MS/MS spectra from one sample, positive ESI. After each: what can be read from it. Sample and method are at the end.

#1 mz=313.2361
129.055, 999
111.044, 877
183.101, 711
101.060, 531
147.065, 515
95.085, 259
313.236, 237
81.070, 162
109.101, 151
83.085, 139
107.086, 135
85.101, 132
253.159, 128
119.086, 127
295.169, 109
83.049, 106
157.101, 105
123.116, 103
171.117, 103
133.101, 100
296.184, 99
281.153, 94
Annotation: Low-mass fragments fit 147.065 C6H11O4+, 129.055 C6H9O3+, 123.116 C9H15+, 111.044 C6H7O2+, 109.101 C8H13+, 107.086 C8H11+, 101.060 C5H9O2+, 95.085 C7H11+, 85.101 C6H13+, 83.085 C6H11+, 83.049 C5H7O+, 81.070 C6H9+. Elutes at 625 s.

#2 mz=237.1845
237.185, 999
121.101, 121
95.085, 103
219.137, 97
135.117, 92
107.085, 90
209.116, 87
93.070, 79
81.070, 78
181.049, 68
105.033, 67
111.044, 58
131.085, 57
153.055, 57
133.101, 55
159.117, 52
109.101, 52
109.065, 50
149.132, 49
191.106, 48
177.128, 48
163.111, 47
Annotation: Low-mass fragments fit 163.111 C11H15O+, 149.132 C11H17+, 135.117 C10H15+, 121.101 C9H13+, 111.044 C6H7O2+, 109.101 C8H13+, 109.065 C7H9O+, 107.085 C8H11+, 95.085 C7H11+, 93.070 C7H9+, 81.070 C6H9+. Elutes at 630 s.

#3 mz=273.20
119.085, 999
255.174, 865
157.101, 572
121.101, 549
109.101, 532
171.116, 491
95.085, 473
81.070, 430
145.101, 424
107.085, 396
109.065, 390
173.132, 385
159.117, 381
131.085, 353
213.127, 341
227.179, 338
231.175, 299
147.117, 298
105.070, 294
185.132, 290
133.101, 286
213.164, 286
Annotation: Low-mass fragments fit 109.101 C8H13+, 95.085 C7H11+, 81.070 C6H9+. Elutes at 631 s.

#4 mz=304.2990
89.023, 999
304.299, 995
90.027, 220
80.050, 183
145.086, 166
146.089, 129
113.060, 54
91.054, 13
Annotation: Low-mass fragments fit 89.023 C3H5O3+, 80.050 C5H6N+. Elutes at 647 s.

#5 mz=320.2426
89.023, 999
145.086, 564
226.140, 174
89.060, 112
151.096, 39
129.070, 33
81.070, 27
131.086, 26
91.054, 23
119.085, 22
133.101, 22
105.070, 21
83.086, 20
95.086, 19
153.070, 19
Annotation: Low-mass fragments fit 89.060 C4H9O2+, 89.023 C3H5O3+. Elutes at 649 s.

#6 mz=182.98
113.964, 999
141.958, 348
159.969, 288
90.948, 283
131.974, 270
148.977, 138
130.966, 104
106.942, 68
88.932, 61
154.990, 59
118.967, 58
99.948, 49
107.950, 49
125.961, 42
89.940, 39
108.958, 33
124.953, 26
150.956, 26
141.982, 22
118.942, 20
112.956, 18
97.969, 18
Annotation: Reads as inorganic or metal-containing ion. Elutes at 650 s.

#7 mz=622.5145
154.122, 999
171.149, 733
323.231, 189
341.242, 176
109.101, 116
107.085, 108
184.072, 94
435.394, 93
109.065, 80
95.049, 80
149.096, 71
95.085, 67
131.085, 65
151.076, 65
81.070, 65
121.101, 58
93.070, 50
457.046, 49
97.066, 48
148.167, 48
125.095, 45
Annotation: Low-mass fragments fit 171.149 C9H19N2O+, 154.122 C9H16NO+, 151.076 C9H11O2+, 149.096 C10H13O+, 131.085 C10H11+, 121.101 C9H13+, 109.101 C8H13+, 109.065 C7H9O+, 107.085 C8H11+, 95.085 C7H11+, 95.049 C6H7O+, 93.070 C7H9+, 81.070 C6H9+. Elutes at 653 s.

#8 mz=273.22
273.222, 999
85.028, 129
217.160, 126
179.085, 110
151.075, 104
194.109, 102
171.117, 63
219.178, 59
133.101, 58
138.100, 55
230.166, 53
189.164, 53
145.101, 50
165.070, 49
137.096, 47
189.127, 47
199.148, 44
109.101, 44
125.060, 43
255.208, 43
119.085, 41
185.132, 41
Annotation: Low-mass fragments fit 171.117 C13H15+, 137.096 C9H13O+, 119.085 C9H11+, 109.101 C8H13+. Elutes at 658 s.

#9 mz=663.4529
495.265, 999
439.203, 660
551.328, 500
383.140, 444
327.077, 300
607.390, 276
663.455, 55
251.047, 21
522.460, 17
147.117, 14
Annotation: Not annotated. Elutes at 659 s.

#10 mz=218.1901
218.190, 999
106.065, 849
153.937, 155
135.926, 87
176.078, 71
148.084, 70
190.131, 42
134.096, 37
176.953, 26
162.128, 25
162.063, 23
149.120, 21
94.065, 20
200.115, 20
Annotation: Low-mass fragments fit 106.065 C7H8N+. Elutes at 660 s.

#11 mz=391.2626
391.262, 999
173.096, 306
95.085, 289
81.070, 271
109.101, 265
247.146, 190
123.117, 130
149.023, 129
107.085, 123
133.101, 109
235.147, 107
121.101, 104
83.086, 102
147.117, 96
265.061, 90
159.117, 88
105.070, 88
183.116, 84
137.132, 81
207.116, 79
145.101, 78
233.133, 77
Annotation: Low-mass fragments fit 159.117 C12H15+, 147.117 C11H15+, 137.132 C10H17+, 123.117 C9H15+, 121.101 C9H13+, 109.101 C8H13+, 107.085 C8H11+, 105.070 C8H9+, 95.085 C7H11+, 83.086 C6H11+, 81.070 C6H9+. Elutes at 666 s.

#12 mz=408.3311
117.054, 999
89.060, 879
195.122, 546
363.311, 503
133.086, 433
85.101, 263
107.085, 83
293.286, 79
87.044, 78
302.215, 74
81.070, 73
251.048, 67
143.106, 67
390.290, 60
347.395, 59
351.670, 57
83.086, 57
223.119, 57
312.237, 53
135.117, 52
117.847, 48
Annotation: Low-mass fragments fit 143.106 C8H15O2+, 135.117 C10H15+, 117.054 C5H9O3+, 107.085 C8H11+, 89.060 C4H9O2+, 87.044 C4H7O2+, 85.101 C6H13+, 83.086 C6H11+, 81.070 C6H9+. Possible markers: 89.060 (polyethylene glycol unit). Elutes at 668 s.

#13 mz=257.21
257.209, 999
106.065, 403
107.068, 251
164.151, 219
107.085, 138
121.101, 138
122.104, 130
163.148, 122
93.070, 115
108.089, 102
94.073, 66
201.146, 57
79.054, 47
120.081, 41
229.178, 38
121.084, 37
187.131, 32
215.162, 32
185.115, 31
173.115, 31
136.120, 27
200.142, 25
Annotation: Unknown. Elutes at 669 s.

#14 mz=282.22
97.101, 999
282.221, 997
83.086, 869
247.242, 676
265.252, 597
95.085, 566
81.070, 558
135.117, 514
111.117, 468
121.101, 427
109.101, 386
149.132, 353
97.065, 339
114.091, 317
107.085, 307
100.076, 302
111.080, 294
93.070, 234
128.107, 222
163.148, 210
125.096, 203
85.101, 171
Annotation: Low-mass fragments fit 163.148 C12H19+, 149.132 C11H17+, 135.117 C10H15+, 121.101 C9H13+, 111.117 C8H15+, 109.101 C8H13+, 107.085 C8H11+, 97.101 C7H13+, 95.085 C7H11+, 93.070 C7H9+, 85.101 C6H13+, 83.086 C6H11+, 81.070 C6H9+. Elutes at 673 s.

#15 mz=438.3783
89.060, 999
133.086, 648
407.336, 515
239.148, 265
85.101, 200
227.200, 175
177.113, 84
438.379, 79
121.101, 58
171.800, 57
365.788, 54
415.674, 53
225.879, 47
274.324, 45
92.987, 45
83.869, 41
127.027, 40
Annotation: Low-mass fragments fit 121.101 C9H13+, 89.060 C4H9O2+, 85.101 C6H13+. Possible markers: 89.060 (polyethylene glycol unit). Elutes at 684 s.

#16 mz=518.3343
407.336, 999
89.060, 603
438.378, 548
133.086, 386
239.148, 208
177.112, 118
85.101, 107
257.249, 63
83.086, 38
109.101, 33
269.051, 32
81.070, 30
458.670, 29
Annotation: Low-mass fragments fit 89.060 C4H9O2+, 85.101 C6H13+. Possible markers: 89.060 (polyethylene glycol unit). Elutes at 685 s.

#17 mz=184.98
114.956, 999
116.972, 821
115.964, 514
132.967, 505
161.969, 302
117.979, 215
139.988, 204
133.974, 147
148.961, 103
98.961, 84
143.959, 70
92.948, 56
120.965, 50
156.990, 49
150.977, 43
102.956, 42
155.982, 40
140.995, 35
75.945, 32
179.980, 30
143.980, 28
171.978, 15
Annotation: Reads as inorganic or metal-containing ion. Elutes at 744 s.

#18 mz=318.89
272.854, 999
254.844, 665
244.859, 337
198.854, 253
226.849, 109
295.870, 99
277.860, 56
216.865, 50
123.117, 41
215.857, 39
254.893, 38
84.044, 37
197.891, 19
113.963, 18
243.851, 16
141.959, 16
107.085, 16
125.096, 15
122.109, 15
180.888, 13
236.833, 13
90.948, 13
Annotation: Reads as inorganic or metal-containing ion. Elutes at 792 s.

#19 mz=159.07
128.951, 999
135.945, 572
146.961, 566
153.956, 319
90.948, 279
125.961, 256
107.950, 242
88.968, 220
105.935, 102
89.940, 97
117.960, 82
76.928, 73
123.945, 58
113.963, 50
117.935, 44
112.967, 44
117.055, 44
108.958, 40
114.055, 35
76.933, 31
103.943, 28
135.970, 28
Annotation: Reads as inorganic or metal-containing ion. Elutes at 809 s.

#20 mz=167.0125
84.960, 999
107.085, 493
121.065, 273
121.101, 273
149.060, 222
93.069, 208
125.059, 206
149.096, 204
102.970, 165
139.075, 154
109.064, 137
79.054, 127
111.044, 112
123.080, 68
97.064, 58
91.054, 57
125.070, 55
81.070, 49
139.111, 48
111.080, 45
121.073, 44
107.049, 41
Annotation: Reads as inorganic or metal-containing ion. This scan alone may not settle the call. Elutes at 900 s.
